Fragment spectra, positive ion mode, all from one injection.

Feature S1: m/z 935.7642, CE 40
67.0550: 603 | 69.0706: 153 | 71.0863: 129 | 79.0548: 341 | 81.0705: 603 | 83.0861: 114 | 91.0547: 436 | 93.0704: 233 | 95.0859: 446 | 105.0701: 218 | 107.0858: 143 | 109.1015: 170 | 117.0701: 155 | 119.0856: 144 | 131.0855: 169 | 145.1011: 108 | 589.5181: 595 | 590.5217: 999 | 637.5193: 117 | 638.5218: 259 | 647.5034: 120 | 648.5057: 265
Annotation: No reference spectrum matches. Formula: undetermined. Fragments with one fitting formula: 95.0859 C7H11+, 81.0705 C6H9+, 67.0550 C5H7+. The spectrum may be mixed. RT = 15.8 min

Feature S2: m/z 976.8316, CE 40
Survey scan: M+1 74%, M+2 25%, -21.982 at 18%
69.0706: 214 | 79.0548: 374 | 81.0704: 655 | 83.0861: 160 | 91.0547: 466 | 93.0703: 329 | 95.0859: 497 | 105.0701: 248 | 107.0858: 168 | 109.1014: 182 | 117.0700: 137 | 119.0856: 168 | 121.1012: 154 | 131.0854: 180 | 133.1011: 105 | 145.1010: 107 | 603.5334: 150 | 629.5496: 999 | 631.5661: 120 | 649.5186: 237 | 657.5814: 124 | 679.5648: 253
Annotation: Ion formula probably C61H111NNaO6+. This ion alone may not settle the call. RT = 16.1 min

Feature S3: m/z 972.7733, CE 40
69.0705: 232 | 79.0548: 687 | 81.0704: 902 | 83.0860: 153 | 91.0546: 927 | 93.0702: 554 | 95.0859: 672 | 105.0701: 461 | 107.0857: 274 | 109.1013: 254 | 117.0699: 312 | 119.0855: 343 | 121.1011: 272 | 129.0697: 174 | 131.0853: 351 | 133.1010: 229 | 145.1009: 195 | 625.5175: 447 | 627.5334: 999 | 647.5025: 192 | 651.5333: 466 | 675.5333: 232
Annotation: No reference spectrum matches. Formula: undetermined. Fragments with one fitting formula: 91.0546 C7H7+, 81.0704 C6H9+, 79.0548 C6H7+. The spectrum may be mixed. RT = 15.7 min

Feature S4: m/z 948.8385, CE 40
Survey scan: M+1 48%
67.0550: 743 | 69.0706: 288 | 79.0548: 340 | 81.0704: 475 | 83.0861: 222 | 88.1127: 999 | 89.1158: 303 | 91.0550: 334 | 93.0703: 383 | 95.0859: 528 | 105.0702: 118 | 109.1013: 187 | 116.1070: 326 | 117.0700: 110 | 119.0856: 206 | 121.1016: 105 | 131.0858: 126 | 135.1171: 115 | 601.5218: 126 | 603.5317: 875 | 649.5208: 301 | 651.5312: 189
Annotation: Ion formula probably C62H110NO5+. This ion alone may not settle the call. RT = 16.1 min

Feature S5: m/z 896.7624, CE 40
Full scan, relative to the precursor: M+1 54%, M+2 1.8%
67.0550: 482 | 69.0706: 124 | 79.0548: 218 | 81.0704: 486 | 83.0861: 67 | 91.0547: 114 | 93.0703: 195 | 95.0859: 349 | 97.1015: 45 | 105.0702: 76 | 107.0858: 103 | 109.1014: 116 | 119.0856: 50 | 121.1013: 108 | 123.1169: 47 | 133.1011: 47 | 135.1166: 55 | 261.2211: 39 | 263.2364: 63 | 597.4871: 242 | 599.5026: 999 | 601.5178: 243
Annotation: Ion formula probably C57H102NO6+. RT = 15.6 min

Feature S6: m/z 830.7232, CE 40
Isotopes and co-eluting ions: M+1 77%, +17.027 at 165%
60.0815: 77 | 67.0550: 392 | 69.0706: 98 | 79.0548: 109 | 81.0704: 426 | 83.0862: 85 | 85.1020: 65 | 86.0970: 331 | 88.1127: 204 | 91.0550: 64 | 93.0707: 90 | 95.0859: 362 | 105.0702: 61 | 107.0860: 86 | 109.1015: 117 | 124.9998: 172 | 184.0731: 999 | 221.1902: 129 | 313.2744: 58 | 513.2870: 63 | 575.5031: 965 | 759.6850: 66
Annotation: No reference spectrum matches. Formula: undetermined. Fragments with one fitting formula: 95.0859 C7H11+, 81.0704 C6H9+, 67.0550 C5H7+. RT = 15.6 min

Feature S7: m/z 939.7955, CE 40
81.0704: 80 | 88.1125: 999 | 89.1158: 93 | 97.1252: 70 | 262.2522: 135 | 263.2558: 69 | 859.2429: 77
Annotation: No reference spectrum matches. Formula: undetermined. Fragments with one fitting formula: 88.1125 C5H14N+, 81.0704 C6H9+. The spectrum may be mixed. RT = 15.6 min

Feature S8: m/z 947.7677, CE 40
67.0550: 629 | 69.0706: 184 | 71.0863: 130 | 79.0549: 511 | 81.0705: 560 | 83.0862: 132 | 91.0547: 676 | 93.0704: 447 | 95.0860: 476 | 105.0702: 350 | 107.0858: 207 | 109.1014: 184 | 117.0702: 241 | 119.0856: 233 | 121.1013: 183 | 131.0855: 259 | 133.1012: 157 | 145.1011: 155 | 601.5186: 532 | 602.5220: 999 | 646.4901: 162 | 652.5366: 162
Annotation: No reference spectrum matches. Formula: undetermined. Fragments with one fitting formula: 91.0547 C7H7+, 81.0705 C6H9+, 67.0550 C5H7+. The spectrum may be mixed. RT = 15.7 min

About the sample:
Organism or sample type: Mus musculus
Instrument: Thermo Q Exactive Plus Orbitrap
Material: heart
Time: 2 weeks post-surgery
Treatment: transverse aortic constriction
Genotype: Fgf21 floxed control (wild type)
Method: positive ion mode, reversed phase C18
This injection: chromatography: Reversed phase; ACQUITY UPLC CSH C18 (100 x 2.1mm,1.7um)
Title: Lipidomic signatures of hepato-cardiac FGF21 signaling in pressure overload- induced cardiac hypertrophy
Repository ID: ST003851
